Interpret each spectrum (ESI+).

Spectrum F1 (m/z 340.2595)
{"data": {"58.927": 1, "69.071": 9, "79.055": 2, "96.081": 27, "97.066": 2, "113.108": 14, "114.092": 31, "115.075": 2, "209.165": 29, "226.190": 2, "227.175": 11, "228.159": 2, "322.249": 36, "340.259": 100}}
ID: Composition C18H34N3O3+; not identified further. Likely class: Lactams. RT 297 s.
Annotated peaks: 69.071: C5H9+ | 79.055: C6H7+ | 96.081: C6H10N+ | 97.066: C6H9O+ | 113.108: C6H13N2+ | 114.092: C6H12NO+ | 115.075: C6H11O2+ | 209.165: C12H21N2O+ | 340.259: C18H34N3O3+ (precursor)

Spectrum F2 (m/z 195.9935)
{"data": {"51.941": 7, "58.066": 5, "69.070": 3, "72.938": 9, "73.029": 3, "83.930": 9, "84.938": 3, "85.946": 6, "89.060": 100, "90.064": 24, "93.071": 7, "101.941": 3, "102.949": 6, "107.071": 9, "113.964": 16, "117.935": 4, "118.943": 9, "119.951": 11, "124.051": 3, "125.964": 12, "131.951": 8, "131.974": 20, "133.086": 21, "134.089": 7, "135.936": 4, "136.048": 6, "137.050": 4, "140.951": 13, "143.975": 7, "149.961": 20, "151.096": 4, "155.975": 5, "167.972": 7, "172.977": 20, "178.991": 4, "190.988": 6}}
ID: Reads as inorganic or metal-containing ion. RT 272 s.

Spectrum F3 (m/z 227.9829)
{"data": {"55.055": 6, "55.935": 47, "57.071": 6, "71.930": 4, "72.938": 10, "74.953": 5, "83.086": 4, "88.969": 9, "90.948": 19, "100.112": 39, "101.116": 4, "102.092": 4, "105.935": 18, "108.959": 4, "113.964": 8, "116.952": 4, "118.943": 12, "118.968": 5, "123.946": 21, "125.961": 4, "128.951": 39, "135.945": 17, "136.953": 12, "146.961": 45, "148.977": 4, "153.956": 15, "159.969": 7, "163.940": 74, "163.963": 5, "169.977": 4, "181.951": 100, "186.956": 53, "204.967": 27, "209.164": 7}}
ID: Reads as inorganic or metal-containing ion. RT 297 s.

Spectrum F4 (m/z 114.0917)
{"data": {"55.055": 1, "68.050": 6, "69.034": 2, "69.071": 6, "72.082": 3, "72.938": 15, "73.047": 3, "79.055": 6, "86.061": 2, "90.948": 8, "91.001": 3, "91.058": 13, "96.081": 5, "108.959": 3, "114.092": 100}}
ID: C6H12NO+; most likely C6H11NO as [M+H]+. No structure assigned. RT 289 s.

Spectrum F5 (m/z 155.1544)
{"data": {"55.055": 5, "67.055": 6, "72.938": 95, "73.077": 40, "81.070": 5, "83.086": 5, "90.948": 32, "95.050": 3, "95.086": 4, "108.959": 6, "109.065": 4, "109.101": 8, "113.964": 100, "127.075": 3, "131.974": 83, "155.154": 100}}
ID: Composition C9H19N2+; not identified further. A better scan would help confirm this. Much of the strong signal is not assigned to this ion. RT 285 s.

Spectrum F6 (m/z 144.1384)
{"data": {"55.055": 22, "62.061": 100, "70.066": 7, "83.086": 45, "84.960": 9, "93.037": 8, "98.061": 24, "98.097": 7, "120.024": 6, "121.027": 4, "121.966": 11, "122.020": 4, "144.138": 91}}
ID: Tentatively 2-(cyclohexylamino)ethanol, OCCNC1CCCCC1 (C8H17NO, [M+H]+). Likely class: Organonitrogen compounds. RT 274 s.
Structure candidates for C8H17NO [M+H]+, most likely first: 54% 2-(cyclohexylamino)ethanol, OCCNC1CCCCC1 | 46% something else
Annotated peaks: 55.055: C4H7+ (C4H11NO lost) | 62.061: C2H8NO+ (C6H10 lost) | 70.066: C4H8N+ (C4H10O lost) | 83.086: C6H11+ (C2H7NO lost) | 98.097: C6H12N+ (C2H6O lost) | 144.138: C8H18NO+ (precursor)

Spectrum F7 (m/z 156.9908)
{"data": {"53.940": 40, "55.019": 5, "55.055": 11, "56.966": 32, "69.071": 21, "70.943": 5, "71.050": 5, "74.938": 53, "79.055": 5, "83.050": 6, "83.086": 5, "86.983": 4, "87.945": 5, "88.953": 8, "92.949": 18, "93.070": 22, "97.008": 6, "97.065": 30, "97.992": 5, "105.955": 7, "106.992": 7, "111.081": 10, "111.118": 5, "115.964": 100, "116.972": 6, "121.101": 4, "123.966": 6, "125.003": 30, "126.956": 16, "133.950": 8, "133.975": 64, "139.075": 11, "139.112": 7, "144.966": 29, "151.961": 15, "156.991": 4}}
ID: Reads as inorganic or metal-containing ion. RT 276 s.

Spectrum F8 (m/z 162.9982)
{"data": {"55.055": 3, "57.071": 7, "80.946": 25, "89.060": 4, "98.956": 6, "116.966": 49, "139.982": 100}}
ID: Reads as inorganic or metal-containing ion. RT 289 s.

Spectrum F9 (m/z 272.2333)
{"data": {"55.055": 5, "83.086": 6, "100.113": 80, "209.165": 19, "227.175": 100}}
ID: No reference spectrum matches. No confident formula. RT 287 s.

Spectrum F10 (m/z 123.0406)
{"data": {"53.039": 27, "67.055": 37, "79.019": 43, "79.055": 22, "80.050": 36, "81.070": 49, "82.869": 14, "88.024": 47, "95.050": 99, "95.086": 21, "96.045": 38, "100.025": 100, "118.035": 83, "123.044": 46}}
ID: Likely magnesium adduct ion: MgC4H7N2O+. RT 276 s.

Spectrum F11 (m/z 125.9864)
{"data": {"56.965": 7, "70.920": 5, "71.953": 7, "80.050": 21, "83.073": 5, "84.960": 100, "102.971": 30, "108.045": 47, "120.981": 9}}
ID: Likely calcium adduct ion: CaC3H4NO2+. RT 276 s.

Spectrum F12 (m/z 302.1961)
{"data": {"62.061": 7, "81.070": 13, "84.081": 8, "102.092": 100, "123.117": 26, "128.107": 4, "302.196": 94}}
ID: Tentatively CC1(C)CC(OC(=O)CCC(=O)O)CC(C)(C)N1CCO (C15H27NO5, [M+H]+). RT 272 s.
Structure candidates for C15H27NO5 [M+H]+, most likely first: 65% CC1(C)CC(OC(=O)CCC(=O)O)CC(C)(C)N1CCO | 5% CC1(C)CC(O)CC(C)(C)N1CCOC(=O)CCC(=O)O | 4% CCON1C(C)(C)CC(OC(=O)CCC(=O)O)CC1(C)C | 3% CC(O)N1C(C)(C)CC(OC(=O)CCC(=O)O)CC1(C)C | 23% something else
Annotated peaks: 62.061: C2H8NO+ | 81.070: C6H9+ | 84.081: C5H10N+ | 102.092: C5H12NO+ | 123.117: C9H15+ | 128.107: C7H14NO+ | 302.196: C15H28NO5+ (precursor)

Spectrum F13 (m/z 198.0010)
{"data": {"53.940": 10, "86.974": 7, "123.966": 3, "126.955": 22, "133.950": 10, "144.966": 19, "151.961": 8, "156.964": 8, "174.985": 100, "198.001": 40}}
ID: Reads as inorganic or metal-containing ion. RT 282 s.

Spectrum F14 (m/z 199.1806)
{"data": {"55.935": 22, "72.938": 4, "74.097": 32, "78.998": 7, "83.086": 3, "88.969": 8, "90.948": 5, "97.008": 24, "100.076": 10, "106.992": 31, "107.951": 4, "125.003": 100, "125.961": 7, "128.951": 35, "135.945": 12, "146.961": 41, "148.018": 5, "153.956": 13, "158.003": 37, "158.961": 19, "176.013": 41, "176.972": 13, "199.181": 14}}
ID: Tentative composition C11H23N2O+. The call may need more than this one scan. Much of the strong signal is not assigned to this ion. RT 282 s.

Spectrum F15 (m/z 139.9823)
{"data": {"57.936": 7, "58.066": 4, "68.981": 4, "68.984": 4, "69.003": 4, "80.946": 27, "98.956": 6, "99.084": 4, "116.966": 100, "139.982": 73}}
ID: Reads as inorganic or metal-containing ion. RT 273 s.

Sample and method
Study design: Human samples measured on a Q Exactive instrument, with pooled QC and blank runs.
Run type: blank
Method: Q Exactive
Dataset: data grenoble-08-06-2020-blabla
